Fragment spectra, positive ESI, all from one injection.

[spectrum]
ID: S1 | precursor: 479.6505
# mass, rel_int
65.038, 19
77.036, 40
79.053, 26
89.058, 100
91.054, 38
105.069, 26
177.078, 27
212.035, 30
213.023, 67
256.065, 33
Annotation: By mass alone: 91.054 C7H7+. Commonly read as 91.054 (benzyl or tropylium), though other structures fit. Formula: undetermined. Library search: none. It comes off at 2.6 min.

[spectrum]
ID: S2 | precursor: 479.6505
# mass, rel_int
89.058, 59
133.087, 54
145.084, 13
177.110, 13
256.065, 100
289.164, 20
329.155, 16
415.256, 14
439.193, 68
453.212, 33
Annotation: Formula: undetermined. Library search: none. It comes off at 2.6 min.

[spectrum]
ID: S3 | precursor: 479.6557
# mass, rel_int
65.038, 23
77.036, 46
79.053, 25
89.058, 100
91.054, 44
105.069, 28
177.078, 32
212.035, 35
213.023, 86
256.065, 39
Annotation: By mass alone: 91.054 C7H7+. Commonly read as 91.054 (benzyl or tropylium), though other structures fit. Formula: undetermined. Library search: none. It comes off at 2.6 min.

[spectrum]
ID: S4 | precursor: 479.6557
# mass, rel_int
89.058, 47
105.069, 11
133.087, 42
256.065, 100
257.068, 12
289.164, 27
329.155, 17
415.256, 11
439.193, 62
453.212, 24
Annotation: Formula: undetermined. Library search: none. It comes off at 2.6 min.

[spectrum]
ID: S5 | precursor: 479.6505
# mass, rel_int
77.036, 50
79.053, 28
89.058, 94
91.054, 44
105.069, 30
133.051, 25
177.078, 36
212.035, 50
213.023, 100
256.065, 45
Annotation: By mass alone: 133.051 C6H5N4+, 91.054 C7H7+. Commonly read as 91.054 (benzyl or tropylium), though other structures fit. Formula: undetermined. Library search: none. It comes off at 2.6 min.

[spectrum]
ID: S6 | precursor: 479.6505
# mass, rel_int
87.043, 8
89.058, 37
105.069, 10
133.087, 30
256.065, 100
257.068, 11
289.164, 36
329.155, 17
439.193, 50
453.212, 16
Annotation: Formula: undetermined. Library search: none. It comes off at 2.6 min.

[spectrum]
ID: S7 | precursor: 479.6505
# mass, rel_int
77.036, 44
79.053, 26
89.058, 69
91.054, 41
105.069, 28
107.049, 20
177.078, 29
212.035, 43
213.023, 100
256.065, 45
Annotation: By mass alone: 107.049 C7H7O+, 91.054 C7H7+. Commonly read as 91.054 (benzyl or tropylium), though other structures fit. Formula: undetermined. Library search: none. It comes off at 2.6 min.

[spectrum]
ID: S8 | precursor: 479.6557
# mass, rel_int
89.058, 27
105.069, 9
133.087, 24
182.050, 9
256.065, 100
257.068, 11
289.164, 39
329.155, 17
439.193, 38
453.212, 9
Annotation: Formula: undetermined. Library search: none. It comes off at 2.6 min.

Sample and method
Source given for the study: Water
Preparation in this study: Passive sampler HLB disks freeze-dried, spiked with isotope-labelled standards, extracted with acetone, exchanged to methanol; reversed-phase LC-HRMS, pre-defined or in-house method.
Method: in-house method, reversed-phase LC-HRMS
Material: river water passive sampler extract
Accession: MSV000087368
